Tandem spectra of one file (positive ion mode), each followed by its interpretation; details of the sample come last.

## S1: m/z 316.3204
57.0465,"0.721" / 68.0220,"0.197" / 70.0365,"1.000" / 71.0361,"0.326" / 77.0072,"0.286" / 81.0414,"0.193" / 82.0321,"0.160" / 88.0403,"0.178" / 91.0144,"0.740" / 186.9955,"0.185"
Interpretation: Best ion formula, uncertain: C19H42NO2+. Much of the strong signal is not assigned to this ion. Retention time: 142 s.

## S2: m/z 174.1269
51.0221,"0.901" <C4H3+> / 63.0222,"0.281" <C5H3+> / 64.0291,"0.223" / 65.0374,"0.604" <C5H5+> / 77.0372,"1.000" <C6H5+ loss of C6H11N> / 88.0267,"0.174" / 89.0367,"0.740" <C7H5+ loss of C5H11N> / 90.0465,"0.289" / 91.0529,"0.329" <C7H7+ loss of C5H9N> / 115.0527,"0.428" <C9H7+ loss of C3H9N>
Interpretation: [M+H]+ of C12H15N; best candidate, uncertain: 2,2,4-Trimethyl-1,2-dihydroquinoline, CC1=CC(C)(C)Nc2ccccc21. (p = 0.54). Retention time: 127 s.
Candidates for C12H15N [M+H]+, with the chance of each: 0.54 2,2,4-Trimethyl-1,2-dihydroquinoline, CC1=CC(C)(C)Nc2ccccc21; 0.46 other

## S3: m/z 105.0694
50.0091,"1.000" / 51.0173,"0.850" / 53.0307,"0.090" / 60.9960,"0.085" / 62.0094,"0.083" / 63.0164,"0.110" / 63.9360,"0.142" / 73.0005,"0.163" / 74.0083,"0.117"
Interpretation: Composition C8H9+; not identified further. Much of the strong signal is not assigned to this ion. Retention time: 113 s.

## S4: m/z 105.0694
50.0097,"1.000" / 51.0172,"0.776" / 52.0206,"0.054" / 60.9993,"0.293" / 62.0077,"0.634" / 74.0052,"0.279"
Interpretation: Composition C8H9+; not identified further. Much of the strong signal is not assigned to this ion. Retention time: 117 s.

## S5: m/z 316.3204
55.0522,"0.118" / 56.0488,"0.096" <C3H6N+> / 56.0560,"0.072" / 57.0694,"1.000" <C4H9+> / 58.0727,"0.078" / 68.0473,"0.085" / 70.0640,"0.282" <C4H8N+> / 77.0371,"0.042" / 88.0732,"0.177" / 103.0498,"0.060"
Interpretation: [M+H]+ of C19H41NO2; a weak lead is 2-[2-hydroxyethyl(pentadecyl)amino]ethanol, CCCCCCCCCCCCCCCN(CCO)CCO or something close to it. Class: Organonitrogen compounds. (p = 0.55). Retention time: 133 s.
Candidates for C19H41NO2 [M+H]+, with the chance of each: 0.55 2-[2-hydroxyethyl(pentadecyl)amino]ethanol, CCCCCCCCCCCCCCCN(CCO)CCO; 0.45 other

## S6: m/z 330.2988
54.0403,"0.092" / 57.0706,"0.246" <C4H9+> / 67.0518,"0.115" / 69.0677,"0.070" / 70.0640,"0.328" <C4H8N+> / 87.0430,"1.000" <C4H7O2+> / 88.0729,"0.159" / 100.0719,"0.060" / 192.0822,"0.053" / 251.8823,"0.090"
Interpretation: C19H40NO3+; most likely C19H39NO3 as [M+H]+. No structure assigned. (p = 0.72). Retention time: 132 s.

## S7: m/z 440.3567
55.0535,"0.097" <C4H7+> / 57.0695,"1.000" <C4H9+> / 58.0719,"0.122" / 69.0679,"0.062" / 71.0812,"0.129" / 73.0655,"0.073" <C4H9O+> / 89.0597,"0.107" <C4H9O2+> / 128.0529,"0.072" / 165.0706,"0.066" / 203.0978,"0.066"
Interpretation: C22H50NO7+; most likely C22H46O7 as [M+NH4]+. No structure assigned. (p = 0.81). Retention time: 141 s.
Candidates for C22H46O7 [M+NH4]+, with the chance of each: 0.50 CCCCCCCCCCOCCOCCOCCOCCOCCOCCO; 0.50 other

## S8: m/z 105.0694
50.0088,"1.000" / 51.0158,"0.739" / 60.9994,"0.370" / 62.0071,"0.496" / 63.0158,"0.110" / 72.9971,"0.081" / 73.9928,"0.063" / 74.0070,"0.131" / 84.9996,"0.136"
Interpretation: Composition C8H9+; not identified further. Much of the strong signal is not assigned to this ion. Retention time: 114 s.

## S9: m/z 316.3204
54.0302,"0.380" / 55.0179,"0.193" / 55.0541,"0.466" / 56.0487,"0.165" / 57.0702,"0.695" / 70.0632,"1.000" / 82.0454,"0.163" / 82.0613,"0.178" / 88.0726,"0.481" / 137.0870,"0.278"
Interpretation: C19H42NO2+; most likely C19H41NO2 as [M+H]+. No structure assigned. Much of the strong signal is not assigned to this ion. Retention time: 140 s.

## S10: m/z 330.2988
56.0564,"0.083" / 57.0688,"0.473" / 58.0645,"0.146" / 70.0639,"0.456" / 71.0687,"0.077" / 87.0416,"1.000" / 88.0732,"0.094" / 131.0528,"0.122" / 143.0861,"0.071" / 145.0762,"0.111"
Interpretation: Composition C19H40NO3+; not identified further. A better scan would help confirm this. Much of the strong signal is not assigned to this ion. Retention time: 132 s.

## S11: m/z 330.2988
53.0383,"0.173" <C4H5+> / 55.0522,"0.149" / 56.0549,"0.248" / 57.0671,"0.385" / 70.0648,"0.526" <C4H8N+> / 71.0693,"0.238" / 87.0427,"1.000" <C4H7O2+> / 109.0726,"0.166" / 119.0812,"0.187" / 180.0597,"0.104"
Interpretation: Best ion formula, uncertain: C19H40NO3+. (p = 0.64). Retention time: 131 s.

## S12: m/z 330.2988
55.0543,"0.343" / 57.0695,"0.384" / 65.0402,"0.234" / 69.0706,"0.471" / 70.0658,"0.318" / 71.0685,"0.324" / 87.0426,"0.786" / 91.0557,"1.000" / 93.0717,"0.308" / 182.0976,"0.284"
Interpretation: Best ion formula, uncertain: C19H40NO3+. Retention time: 133 s.

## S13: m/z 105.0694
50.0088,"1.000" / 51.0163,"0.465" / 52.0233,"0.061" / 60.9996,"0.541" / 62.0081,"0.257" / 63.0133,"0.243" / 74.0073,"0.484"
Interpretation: Composition C8H9+; not identified further. Much of the strong signal is not assigned to this ion. Retention time: 117 s.

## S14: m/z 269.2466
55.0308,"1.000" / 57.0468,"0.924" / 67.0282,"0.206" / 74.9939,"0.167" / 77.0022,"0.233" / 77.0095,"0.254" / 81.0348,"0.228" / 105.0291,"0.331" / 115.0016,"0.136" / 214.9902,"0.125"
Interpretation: Composition C17H33O2+; not identified further. A better scan would help confirm this. Much of the strong signal is not assigned to this ion. Retention time: 143 s.

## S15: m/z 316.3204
55.0402,"0.140" / 55.0519,"0.129" / 56.0568,"0.042" / 57.0694,"0.424" <C4H9+> / 68.0478,"0.127" <C4H6N+> / 70.0643,"1.000" <C4H8N+> / 71.0654,"0.040" / 73.0831,"0.042" / 88.0741,"0.092" <C4H10NO+> / 134.0736,"0.054"
Interpretation: [M+H]+ of C19H41NO2; a weak lead is 2-[2-hydroxyethyl(pentadecyl)amino]ethanol, CCCCCCCCCCCCCCCN(CCO)CCO or something close to it. Class: Organonitrogen compounds. (p = 0.54). Retention time: 139 s.
Candidates for C19H41NO2 [M+H]+, with the chance of each: 0.54 2-[2-hydroxyethyl(pentadecyl)amino]ethanol, CCCCCCCCCCCCCCCN(CCO)CCO; 0.46 other

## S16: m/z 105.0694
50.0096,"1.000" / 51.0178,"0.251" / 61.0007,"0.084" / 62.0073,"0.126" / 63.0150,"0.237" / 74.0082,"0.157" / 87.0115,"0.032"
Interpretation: Composition C8H9+; not identified further. Much of the strong signal is not assigned to this ion. Retention time: 116 s.

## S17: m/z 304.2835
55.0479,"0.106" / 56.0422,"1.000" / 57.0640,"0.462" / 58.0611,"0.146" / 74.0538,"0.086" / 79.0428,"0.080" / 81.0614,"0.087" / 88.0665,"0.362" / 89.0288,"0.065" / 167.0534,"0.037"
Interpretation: Best ion formula, uncertain: C17H38NO3+. Another ion of the same compound would help confirm this. Much of the strong signal is not assigned to this ion. Retention time: 125 s.

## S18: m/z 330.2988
55.0428,"0.230" / 55.0535,"0.363" <C4H7+> / 57.0689,"1.000" <C4H9+> / 70.0661,"0.668" / 87.0433,"0.858" <C4H7O2+> / 93.0671,"0.222" / 105.0663,"0.229" / 118.0611,"0.167" / 134.0921,"0.155" / 158.0934,"0.511"
Interpretation: Best ion formula, uncertain: C19H40NO3+. (p = 0.89). Retention time: 128 s.

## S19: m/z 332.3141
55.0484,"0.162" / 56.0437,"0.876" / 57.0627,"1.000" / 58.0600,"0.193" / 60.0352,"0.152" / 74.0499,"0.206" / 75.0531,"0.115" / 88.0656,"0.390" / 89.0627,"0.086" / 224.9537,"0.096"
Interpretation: Composition C19H42NO3+; not identified further. A better scan would help confirm this. Much of the strong signal is not assigned to this ion. Retention time: 139 s.

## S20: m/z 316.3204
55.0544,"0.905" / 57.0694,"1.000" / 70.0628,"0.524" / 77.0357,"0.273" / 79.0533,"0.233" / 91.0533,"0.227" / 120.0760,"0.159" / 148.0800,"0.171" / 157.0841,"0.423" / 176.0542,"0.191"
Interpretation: Composition C19H42NO2+; not identified further. A better scan would help confirm this. Much of the strong signal is not assigned to this ion. Retention time: 143 s.

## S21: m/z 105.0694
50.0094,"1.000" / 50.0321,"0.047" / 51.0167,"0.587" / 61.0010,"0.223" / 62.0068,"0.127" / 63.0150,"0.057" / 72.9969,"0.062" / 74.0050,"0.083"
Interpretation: Composition C8H9+; not identified further. Much of the strong signal is not assigned to this ion. Retention time: 116 s.

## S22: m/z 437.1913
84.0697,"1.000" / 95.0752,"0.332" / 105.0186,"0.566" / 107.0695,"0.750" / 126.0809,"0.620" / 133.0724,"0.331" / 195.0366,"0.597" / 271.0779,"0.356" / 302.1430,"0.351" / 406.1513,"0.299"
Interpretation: Best ion formula, uncertain: C24H30NaO6+. A better scan would help confirm this. Much of the strong signal is not assigned to this ion. Retention time: 126 s.

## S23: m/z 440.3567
55.0544,"0.263" <C4H7+> / 57.0699,"1.000" <C4H9+> / 58.0713,"0.076" / 62.0602,"0.032" / 71.0849,"0.117" <C5H11+> / 83.0891,"0.036" / 89.0564,"0.125" / 117.0525,"0.062" / 139.0370,"0.054" <C7H7O3+> / 143.1293,"0.046"
Interpretation: C22H50NO7+; most likely C22H46O7 as [M+NH4]+. No structure assigned. Class: Organooxygen compounds. (p = 0.83). Retention time: 140 s.
Candidates for C22H46O7 [M+NH4]+, with the chance of each: 0.50 CCCCCCCCCCOCCOCCOCCOCCOCCOCCO; 0.50 other

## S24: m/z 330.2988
55.0532,"0.646" <C4H7+> / 57.0703,"0.696" <C4H9+> / 58.0641,"0.286" <C3H8N+> / 70.0639,"0.545" <C4H8N+> / 77.0368,"0.216" <C6H5+> / 81.0676,"0.285" / 87.0412,"1.000" / 88.0735,"0.395" / 91.0530,"0.560" <C7H7+> / 105.0713,"0.281"
Interpretation: Composition C19H40NO3+; not identified further. (p = 1.00). Retention time: 130 s.

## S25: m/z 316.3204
54.0330,"0.154" <C3H4N+> / 55.0409,"0.181" / 57.0700,"0.485" <C4H9+> / 58.0727,"0.073" / 62.0595,"0.835" <C2H8NO+> / 70.0638,"1.000" <C4H8N+> / 81.0454,"0.129" / 107.0608,"0.144" / 161.0233,"0.135" / 189.1517,"0.099"
Interpretation: Best ion formula, uncertain: C19H42NO2+. A better scan would help confirm this. (p = 0.89). Retention time: 140 s.
Candidates for C19H38O2 [M+NH4]+, with the chance of each: 0.26 Isopropyl palmitate, CCCCCCCCCCCCCCCC(=O)OC(C)C; 0.03 8-methylnonyl nonanoate, CCCCCCCCC(=O)OCCCCCCCC(C)C; 0.71 other

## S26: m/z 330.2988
55.0542,"0.326" <C4H7+> / 57.0682,"0.635" <C4H9+> / 58.0731,"0.232" / 67.0512,"0.517" / 70.0647,"0.717" / 87.0433,"1.000" <C4H7O2+> / 107.0817,"0.313" / 128.0599,"0.363" / 158.0945,"0.230" / 242.7641,"0.332"
Interpretation: Best ion formula, uncertain: C19H40NO3+. (p = 0.81). Retention time: 129 s.

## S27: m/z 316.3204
55.0387,"0.140" / 55.0557,"0.243" / 56.0500,"0.112" / 57.0691,"1.000" <C4H9+> / 58.0731,"0.105" / 64.0224,"0.094" / 70.0645,"0.413" / 72.0799,"0.089" / 96.0772,"0.133" / 133.0973,"0.065"
Interpretation: Composition C19H42NO2+; not identified further. A better scan would help confirm this. (p = 0.97). Retention time: 133 s.

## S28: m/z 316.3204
55.0451,"0.146" / 56.0483,"0.555" <C3H6N+> / 57.0690,"1.000" <C4H9+> / 58.0680,"0.118" / 70.0653,"0.421" <C4H8N+> / 71.0874,"0.282" / 74.0578,"0.217" / 77.0371,"0.227" / 169.0774,"0.169" / 188.0727,"0.110"
Interpretation: C19H42NO2+; most likely C19H41NO2 as [M+H]+. No structure assigned. (p = 0.86). Retention time: 132 s.
Candidates, with the chance of each: 0.11 Isopropyl palmitate, CCCCCCCCCCCCCCCC(=O)OC(C)C as [M+NH4]+; 0.03 3-(dioctylamino)propane-1,2-diol, CCCCCCCCN(CCCCCCCC)CC(O)CO as [M+H]+; 0.86 other

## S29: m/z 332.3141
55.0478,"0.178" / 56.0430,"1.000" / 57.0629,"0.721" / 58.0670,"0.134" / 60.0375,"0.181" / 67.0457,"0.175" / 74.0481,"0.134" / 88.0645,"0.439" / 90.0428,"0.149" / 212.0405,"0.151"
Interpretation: Composition C19H42NO3+; not identified further. A better scan would help confirm this. Much of the strong signal is not assigned to this ion. Retention time: 139 s.

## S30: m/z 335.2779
53.0375,"0.070" <C4H5+> / 56.0546,"0.079" / 57.0694,"1.000" <C4H9+> / 58.0726,"0.058" / 67.0513,"0.182" / 79.0520,"0.101" / 91.0561,"0.053" / 131.0617,"0.049" / 216.8179,"0.054" / 281.0988,"0.053"
Interpretation: C18H39O5+; most likely C18H38O5 as [M+H]+. No structure assigned. Class: Organooxygen compounds. A better scan would help confirm this. (p = 0.92). Retention time: 141 s.
Candidates for C18H38O5 [M+H]+, with the chance of each: 0.42 2-[2-[2-(2-decoxyethoxy)ethoxy]ethoxy]ethanol, CCCCCCCCCCOCCOCCOCCOCCO; 0.05 2-[2-[2-[2-(3-methylnonoxy)ethoxy]ethoxy]ethoxy]ethanol, CCCCCCC(C)CCOCCOCCOCCOCCO; 0.53 other

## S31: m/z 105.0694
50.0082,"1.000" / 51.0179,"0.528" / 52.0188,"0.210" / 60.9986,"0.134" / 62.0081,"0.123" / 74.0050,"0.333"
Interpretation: Composition C8H9+; not identified further. Much of the strong signal is not assigned to this ion. Retention time: 113 s.

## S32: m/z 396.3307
55.0532,"0.112" <C4H7+> / 57.0697,"1.000" <C4H9+> / 70.0628,"0.100" / 71.0822,"0.036" / 73.0601,"0.057" / 81.0684,"0.088" <C6H9+> / 89.0585,"0.262" <C4H9O2+> / 237.1081,"0.038" / 239.9223,"0.040" / 255.0873,"0.066"
Interpretation: C20H46NO6+; most likely C20H42O6 as [M+NH4]+. No structure assigned. Class: Organooxygen compounds. A better scan would help confirm this. (p = 0.72). Retention time: 140 s.
Candidates for C20H42O6 [M+NH4]+, with the chance of each: 0.27 2-[2-[2-[2-(2-decoxyethoxy)ethoxy]ethoxy]ethoxy]ethanol, CCCCCCCCCCOCCOCCOCCOCCOCCO; 0.04 CCCCCCC(C)CCOCCOCCOCCOCCOCCO; 0.69 other

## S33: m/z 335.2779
55.0533,"0.124" <C4H7+> / 57.0688,"1.000" <C4H9+> / 71.0854,"0.060" <C5H11+> / 87.0399,"0.051" / 91.0542,"0.045" <C7H7+> / 92.0420,"0.071" / 115.0494,"0.084" / 151.0558,"0.058" / 194.0600,"0.084" / 206.0794,"0.104"
Interpretation: Best ion formula, uncertain: C18H39O5+. (p = 0.81). Retention time: 141 s.
Candidates for C18H38O5 [M+H]+, with the chance of each: 0.11 2-[2-[2-(2-decoxyethoxy)ethoxy]ethoxy]ethanol, CCCCCCCCCCOCCOCCOCCOCCO; 0.89 other

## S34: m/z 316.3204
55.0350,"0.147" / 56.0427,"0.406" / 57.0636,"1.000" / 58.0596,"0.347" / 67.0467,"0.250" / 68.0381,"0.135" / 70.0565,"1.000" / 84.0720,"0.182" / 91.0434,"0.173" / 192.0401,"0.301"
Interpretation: Best ion formula, uncertain: C19H42NO2+. A better scan would help confirm this. Much of the strong signal is not assigned to this ion. Retention time: 139 s.

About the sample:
Organism: Antarctic bacteria
Acquired on: Agilent QTOF
Project: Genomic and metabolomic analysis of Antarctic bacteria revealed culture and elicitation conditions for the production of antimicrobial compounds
